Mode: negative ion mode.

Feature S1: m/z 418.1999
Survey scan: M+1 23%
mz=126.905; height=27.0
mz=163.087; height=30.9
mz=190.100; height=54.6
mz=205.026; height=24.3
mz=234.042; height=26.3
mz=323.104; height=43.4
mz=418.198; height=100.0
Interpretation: Tentative composition C22H24N7O2-. Elutes at 5.4 min.
Chance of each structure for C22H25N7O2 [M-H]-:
Cn1cc(-c2[nH]c3cc(NC(=O)C(N)C4CCCCC4)cc4c3c2C=NNC4=O)cn1: 0.34
not listed: 0.66
Peak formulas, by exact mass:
m/z 418.198 C22H24N7O2- (precursor)
m/z 323.104 C19H11N6- loss of C3H13NO2
m/z 190.100 C12H14O2-•
m/z 163.087 C9H11N2O-

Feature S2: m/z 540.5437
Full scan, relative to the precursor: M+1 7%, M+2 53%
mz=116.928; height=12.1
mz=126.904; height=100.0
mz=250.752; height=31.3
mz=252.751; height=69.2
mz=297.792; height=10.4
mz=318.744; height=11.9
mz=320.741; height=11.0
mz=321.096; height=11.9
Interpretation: Reads as inorganic or metal-containing ion. Elutes at 5.4 min.

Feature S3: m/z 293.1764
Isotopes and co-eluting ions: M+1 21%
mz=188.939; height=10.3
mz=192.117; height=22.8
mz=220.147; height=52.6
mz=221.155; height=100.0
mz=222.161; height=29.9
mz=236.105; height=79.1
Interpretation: [M-H]- of C17H26O4; a weak lead is CC(C)(C)C1=CC(O)(CCC(=O)O)C=C(C(C)(C)C)C1=O or something close to it. Elutes at 5.4 min.
Chance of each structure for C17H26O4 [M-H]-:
CC(C)(C)C1=CC(O)(CCC(=O)O)C=C(C(C)(C)C)C1=O: 0.44
2-(3,5-ditert-butyl-4-hydroxyphenoxy)propanoic acid, CC(Oc1cc(C(C)(C)C)c(O)c(C(C)(C)C)c1)C(=O)O: 0.10
not listed: 0.46
Peak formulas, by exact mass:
m/z 236.105 C13H16O4-•
m/z 221.155 C14H21O2- loss of C3H4O2
m/z 220.147 C14H20O2-•

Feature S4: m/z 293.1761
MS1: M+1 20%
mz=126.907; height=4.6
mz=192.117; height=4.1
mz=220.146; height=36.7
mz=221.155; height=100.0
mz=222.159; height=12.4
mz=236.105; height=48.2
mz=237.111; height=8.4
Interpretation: [M-H]- of C17H26O4; a weak lead is CC(C)(C)C1=CC(O)(CCC(=O)O)C=C(C(C)(C)C)C1=O or something close to it. Elutes at 5.4 min.
Chance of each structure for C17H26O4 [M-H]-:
CC(C)(C)C1=CC(O)(CCC(=O)O)C=C(C(C)(C)C)C1=O: 0.44
2-(3,5-ditert-butyl-4-hydroxyphenoxy)propanoic acid, CC(Oc1cc(C(C)(C)C)c(O)c(C(C)(C)C)c1)C(=O)O: 0.10
not listed: 0.46
Peak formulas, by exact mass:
m/z 236.105 C13H16O4-•
m/z 221.155 C14H21O2- loss of C3H4O2
m/z 220.146 C14H20O2-•

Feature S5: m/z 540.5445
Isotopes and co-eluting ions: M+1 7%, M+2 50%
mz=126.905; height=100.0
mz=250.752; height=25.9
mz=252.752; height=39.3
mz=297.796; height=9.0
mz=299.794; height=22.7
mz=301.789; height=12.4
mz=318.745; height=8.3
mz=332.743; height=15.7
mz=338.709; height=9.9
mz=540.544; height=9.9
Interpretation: Reads as inorganic or metal-containing ion. Elutes at 5.4 min.

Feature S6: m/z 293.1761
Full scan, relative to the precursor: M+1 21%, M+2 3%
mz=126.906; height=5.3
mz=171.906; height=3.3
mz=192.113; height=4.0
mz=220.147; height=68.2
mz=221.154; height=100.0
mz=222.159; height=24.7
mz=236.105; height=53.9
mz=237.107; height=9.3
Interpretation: [M-H]- of C17H26O4; a weak lead is CC(C)(C)C1=CC(O)(CCC(=O)O)C=C(C(C)(C)C)C1=O or something close to it. Elutes at 5.4 min.
Chance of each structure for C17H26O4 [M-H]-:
CC(C)(C)C1=CC(O)(CCC(=O)O)C=C(C(C)(C)C)C1=O: 0.44
2-(3,5-ditert-butyl-4-hydroxyphenoxy)propanoic acid, CC(Oc1cc(C(C)(C)C)c(O)c(C(C)(C)C)c1)C(=O)O: 0.10
not listed: 0.46
Peak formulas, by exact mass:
m/z 236.105 C13H16O4-•
m/z 221.154 C14H21O2- loss of C3H4O2
m/z 220.147 C14H20O2-•

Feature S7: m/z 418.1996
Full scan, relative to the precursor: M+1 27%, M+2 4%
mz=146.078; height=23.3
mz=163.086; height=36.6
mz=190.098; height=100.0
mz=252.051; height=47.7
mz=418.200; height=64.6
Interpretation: Tentative composition C22H24N7O2-. A better scan would help confirm this. Elutes at 5.4 min.
Chance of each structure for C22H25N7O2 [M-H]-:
Cn1cc(-c2[nH]c3cc(NC(=O)C(N)C4CCCCC4)cc4c3c2C=NNC4=O)cn1: 0.24
Cc1n[nH]c(C)c1Cc1c(C(=O)N2CCC(c3ccnc4ccnn34)CC2)noc1C: 0.03
not listed: 0.73
Peak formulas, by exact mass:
m/z 418.200 C22H24N7O2- (precursor)
m/z 190.098 C10H12N3O-
m/z 163.086 C7H9N5-•

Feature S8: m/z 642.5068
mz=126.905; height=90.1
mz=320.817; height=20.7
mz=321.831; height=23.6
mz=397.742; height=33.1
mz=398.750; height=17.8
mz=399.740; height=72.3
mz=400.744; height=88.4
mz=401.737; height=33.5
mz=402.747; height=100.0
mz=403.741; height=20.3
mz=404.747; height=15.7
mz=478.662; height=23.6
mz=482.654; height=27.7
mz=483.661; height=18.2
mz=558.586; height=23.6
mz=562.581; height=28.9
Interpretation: Reads as inorganic or metal-containing ion. Elutes at 5.5 min.

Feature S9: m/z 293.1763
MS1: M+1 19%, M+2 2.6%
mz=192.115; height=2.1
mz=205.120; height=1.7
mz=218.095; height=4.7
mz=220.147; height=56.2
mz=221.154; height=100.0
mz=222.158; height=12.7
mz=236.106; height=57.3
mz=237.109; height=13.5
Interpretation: [M-H]- of C17H26O4; a weak lead is CC(C)(C)C1=CC(O)(CCC(=O)O)C=C(C(C)(C)C)C1=O or something close to it. Elutes at 5.5 min.
Chance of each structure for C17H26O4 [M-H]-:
CC(C)(C)C1=CC(O)(CCC(=O)O)C=C(C(C)(C)C)C1=O: 0.44
2-(3,5-ditert-butyl-4-hydroxyphenoxy)propanoic acid, CC(Oc1cc(C(C)(C)C)c(O)c(C(C)(C)C)c1)C(=O)O: 0.10
not listed: 0.46
Peak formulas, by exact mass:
m/z 236.106 C13H16O4-•
m/z 221.154 C14H21O2- loss of C3H4O2
m/z 220.147 C14H20O2-•

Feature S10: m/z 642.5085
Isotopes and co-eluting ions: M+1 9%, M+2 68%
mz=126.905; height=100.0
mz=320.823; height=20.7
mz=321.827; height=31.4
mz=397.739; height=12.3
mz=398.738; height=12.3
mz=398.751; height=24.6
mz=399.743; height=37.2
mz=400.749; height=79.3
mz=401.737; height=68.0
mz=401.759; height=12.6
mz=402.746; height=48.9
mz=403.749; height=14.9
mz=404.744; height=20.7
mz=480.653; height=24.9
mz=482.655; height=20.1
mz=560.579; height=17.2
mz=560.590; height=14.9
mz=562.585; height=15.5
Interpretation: Reads as inorganic or metal-containing ion. Elutes at 5.5 min.

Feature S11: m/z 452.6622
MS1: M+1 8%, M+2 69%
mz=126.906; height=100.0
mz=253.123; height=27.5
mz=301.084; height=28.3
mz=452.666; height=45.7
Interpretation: Reads as inorganic or metal-containing ion. A better scan would help confirm this. Elutes at 5.5 min.

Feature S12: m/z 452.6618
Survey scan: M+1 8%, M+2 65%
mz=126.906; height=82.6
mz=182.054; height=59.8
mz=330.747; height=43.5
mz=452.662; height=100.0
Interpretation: Reads as inorganic or metal-containing ion. A better scan would help confirm this. Elutes at 5.6 min.

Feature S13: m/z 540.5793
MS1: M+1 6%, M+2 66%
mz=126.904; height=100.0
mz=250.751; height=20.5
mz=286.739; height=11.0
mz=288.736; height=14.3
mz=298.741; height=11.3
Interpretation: Reads as inorganic or metal-containing ion. A better scan would help confirm this. Elutes at 5.7 min.

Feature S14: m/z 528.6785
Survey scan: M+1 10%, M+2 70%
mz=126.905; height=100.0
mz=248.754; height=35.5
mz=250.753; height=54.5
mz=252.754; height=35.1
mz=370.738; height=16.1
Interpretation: Reads as inorganic or metal-containing ion. Elutes at 5.8 min.

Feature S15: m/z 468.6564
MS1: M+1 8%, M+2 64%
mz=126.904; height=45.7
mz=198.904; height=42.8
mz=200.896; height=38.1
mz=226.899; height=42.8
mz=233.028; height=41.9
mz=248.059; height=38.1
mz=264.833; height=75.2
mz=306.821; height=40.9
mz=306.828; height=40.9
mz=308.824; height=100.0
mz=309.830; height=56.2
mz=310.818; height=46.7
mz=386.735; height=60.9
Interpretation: Reads as inorganic or metal-containing ion. A better scan would help confirm this. Elutes at 5.8 min.

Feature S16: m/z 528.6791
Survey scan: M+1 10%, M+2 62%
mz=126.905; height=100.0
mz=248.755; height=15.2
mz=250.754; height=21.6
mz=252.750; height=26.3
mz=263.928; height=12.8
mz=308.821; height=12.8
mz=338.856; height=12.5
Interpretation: Reads as inorganic or metal-containing ion. Elutes at 5.8 min.

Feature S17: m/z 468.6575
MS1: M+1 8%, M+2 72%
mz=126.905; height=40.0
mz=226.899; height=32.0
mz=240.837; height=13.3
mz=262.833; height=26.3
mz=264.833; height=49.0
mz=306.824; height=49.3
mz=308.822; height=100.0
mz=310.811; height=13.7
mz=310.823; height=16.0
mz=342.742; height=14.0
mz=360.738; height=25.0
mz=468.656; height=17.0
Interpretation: Reads as inorganic or metal-containing ion. Elutes at 5.8 min.

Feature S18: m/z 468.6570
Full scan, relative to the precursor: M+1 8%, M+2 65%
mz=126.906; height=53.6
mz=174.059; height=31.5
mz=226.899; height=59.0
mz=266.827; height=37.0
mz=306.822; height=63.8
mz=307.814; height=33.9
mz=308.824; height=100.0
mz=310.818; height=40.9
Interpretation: Reads as inorganic or metal-containing ion. A better scan would help confirm this. Elutes at 5.9 min.

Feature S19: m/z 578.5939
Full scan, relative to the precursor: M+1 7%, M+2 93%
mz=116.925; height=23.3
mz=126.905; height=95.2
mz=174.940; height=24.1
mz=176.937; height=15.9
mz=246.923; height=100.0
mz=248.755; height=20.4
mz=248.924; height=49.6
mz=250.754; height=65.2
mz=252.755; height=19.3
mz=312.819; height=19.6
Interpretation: Reads as inorganic or metal-containing ion. Elutes at 5.9 min.

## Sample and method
Sample origin: Asparagopsis taxiformis
MS platform: Bruker timsTOF
Sample metadata: time: Fall; sampling year: 2021; material: gametophyte thalli; temp: 27
Study: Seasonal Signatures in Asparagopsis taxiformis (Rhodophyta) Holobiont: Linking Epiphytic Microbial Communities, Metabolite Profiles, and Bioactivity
